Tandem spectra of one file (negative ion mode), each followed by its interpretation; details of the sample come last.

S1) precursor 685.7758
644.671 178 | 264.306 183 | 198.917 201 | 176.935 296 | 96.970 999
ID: Reads as inorganic or metal-containing ion. Confidence 0.80.

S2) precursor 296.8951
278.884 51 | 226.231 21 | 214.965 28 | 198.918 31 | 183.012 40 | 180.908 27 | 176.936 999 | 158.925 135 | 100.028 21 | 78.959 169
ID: Reads as inorganic or metal-containing ion. Confidence 0.80.

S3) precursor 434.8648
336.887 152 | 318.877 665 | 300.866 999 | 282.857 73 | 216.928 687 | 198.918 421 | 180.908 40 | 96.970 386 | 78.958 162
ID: Reads as inorganic or metal-containing ion. Confidence 0.80.

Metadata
Organism or sample type: Homo sapiens
MS platform: Thermo Q Exactive Orbitrap
This injection: material: LNCaP AI cells; method: negative polarity, reversed-phase C18; strain: LNCaP AI; extract: butanol-methanol (1:1); chromatography: Reversed phase; Acquity CSH C18 (100 x 2.1mm, 1.7um)
Title: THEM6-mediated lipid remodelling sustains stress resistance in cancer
